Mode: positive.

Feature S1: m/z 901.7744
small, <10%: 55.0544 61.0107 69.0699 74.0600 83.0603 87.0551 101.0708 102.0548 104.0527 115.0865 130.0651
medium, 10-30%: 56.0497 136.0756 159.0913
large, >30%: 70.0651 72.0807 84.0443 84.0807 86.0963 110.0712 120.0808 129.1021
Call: By mass alone: 159.0913 C10H11N2+, 130.0651 C9H8N+, 110.0712 C5H8N3+, 102.0548 C4H8NO2+, 101.0708 C4H9N2O+, 87.0551 C3H7N2O+, 86.0963 C5H12N+, 84.0807 C5H10N+, 84.0443 C4H6NO+, 83.0603 C4H7N2+, 74.0600 C3H8NO+, 72.0807 C4H10N+, 70.0651 C4H8N+, 69.0699 C5H9+, 56.0497 C3H6N+, 55.0544 C4H7+. Eluted at 5.2 min.

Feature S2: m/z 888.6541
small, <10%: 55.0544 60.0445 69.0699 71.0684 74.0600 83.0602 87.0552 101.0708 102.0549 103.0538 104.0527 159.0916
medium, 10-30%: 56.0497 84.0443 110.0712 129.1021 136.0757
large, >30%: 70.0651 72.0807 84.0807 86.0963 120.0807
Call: By mass alone: 110.0712 C5H8N3+, 102.0549 C4H8NO2+, 101.0708 C4H9N2O+, 86.0963 C5H12N+, 84.0807 C5H10N+, 84.0443 C4H6NO+, 74.0600 C3H8NO+, 72.0807 C4H10N+, 70.0651 C4H8N+, 69.0699 C5H9+, 56.0497 C3H6N+, 55.0544 C4H7+. Eluted at 5.2 min.

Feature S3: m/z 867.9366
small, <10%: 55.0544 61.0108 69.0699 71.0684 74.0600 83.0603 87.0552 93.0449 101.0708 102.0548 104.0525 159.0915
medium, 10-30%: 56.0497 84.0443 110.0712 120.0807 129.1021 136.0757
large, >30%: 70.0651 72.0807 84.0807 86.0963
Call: By mass alone: 110.0712 C5H8N3+, 102.0548 C4H8NO2+, 101.0708 C4H9N2O+, 86.0963 C5H12N+, 84.0807 C5H10N+, 84.0443 C4H6NO+, 83.0603 C4H7N2+, 74.0600 C3H8NO+, 72.0807 C4H10N+, 70.0651 C4H8N+, 69.0699 C5H9+, 56.0497 C3H6N+, 55.0544 C4H7+. Eluted at 5.2 min.

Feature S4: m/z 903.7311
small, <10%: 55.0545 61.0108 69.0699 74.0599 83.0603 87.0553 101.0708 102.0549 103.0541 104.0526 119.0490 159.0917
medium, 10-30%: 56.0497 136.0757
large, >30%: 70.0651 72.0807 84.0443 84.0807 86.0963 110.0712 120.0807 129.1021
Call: By mass alone: 159.0917 C10H11N2+, 110.0712 C5H8N3+, 103.0541 C8H7+, 102.0549 C4H8NO2+, 101.0708 C4H9N2O+, 87.0553 C3H7N2O+, 86.0963 C5H12N+, 84.0807 C5H10N+, 84.0443 C4H6NO+, 83.0603 C4H7N2+, 74.0599 C3H8NO+, 72.0807 C4H10N+, 70.0651 C4H8N+, 69.0699 C5H9+, 56.0497 C3H6N+, 55.0545 C4H7+. Eluted at 5.2 min.

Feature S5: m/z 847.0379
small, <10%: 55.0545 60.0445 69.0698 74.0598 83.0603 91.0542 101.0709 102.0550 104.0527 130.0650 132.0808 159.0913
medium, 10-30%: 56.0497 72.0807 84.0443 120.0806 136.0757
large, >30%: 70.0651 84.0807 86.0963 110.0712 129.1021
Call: By mass alone: 159.0913 C10H11N2+, 132.0808 C9H10N+, 130.0650 C9H8N+, 110.0712 C5H8N3+, 102.0550 C4H8NO2+, 101.0709 C4H9N2O+, 91.0542 C7H7+, 86.0963 C5H12N+, 84.0807 C5H10N+, 84.0443 C4H6NO+, 83.0603 C4H7N2+, 74.0598 C3H8NO+, 72.0807 C4H10N+, 70.0651 C4H8N+, 69.0698 C5H9+, 60.0445 C2H6NO+, 56.0497 C3H6N+, 55.0545 C4H7+. Eluted at 5.2 min.

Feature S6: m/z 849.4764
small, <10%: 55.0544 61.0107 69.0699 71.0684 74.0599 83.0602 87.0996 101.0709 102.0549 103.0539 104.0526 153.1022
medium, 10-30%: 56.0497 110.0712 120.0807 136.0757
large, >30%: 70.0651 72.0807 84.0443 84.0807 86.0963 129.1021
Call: By mass alone: 110.0712 C5H8N3+, 102.0549 C4H8NO2+, 101.0709 C4H9N2O+, 86.0963 C5H12N+, 84.0807 C5H10N+, 84.0443 C4H6NO+, 74.0599 C3H8NO+, 72.0807 C4H10N+, 70.0651 C4H8N+, 69.0699 C5H9+, 56.0497 C3H6N+, 55.0544 C4H7+. Eluted at 5.2 min.

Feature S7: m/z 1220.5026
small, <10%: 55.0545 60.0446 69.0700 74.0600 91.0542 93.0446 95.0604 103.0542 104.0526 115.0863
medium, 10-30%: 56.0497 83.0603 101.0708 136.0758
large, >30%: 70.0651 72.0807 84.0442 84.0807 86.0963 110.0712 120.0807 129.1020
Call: By mass alone: 115.0863 C5H11N2O+, 110.0712 C5H8N3+, 103.0542 C8H7+, 101.0708 C4H9N2O+, 93.0446 C5H5N2+, 91.0542 C7H7+, 86.0963 C5H12N+, 84.0807 C5H10N+, 84.0442 C4H6NO+, 83.0603 C4H7N2+, 74.0600 C3H8NO+, 72.0807 C4H10N+, 70.0651 C4H8N+, 69.0700 C5H9+, 60.0446 C2H6NO+, 56.0497 C3H6N+, 55.0545 C4H7+. Eluted at 5.2 min.

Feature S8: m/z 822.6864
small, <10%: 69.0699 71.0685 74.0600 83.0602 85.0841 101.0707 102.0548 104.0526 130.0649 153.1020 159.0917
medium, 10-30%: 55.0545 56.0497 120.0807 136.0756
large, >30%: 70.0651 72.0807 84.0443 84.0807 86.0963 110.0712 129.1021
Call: By mass alone: 159.0917 C10H11N2+, 130.0649 C9H8N+, 110.0712 C5H8N3+, 102.0548 C4H8NO2+, 101.0707 C4H9N2O+, 86.0963 C5H12N+, 84.0807 C5H10N+, 84.0443 C4H6NO+, 83.0602 C4H7N2+, 74.0600 C3H8NO+, 72.0807 C4H10N+, 70.0651 C4H8N+, 69.0699 C5H9+, 56.0497 C3H6N+, 55.0545 C4H7+. Eluted at 5.2 min.

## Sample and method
Species: Mus musculus
Instrument: Q Exactive
Preparation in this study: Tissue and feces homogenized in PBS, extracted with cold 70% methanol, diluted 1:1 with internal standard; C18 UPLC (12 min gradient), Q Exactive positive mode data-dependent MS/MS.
Material: liver
Extract: 70% methanol
Study: BAAT knockout mouse metabolome
Accession: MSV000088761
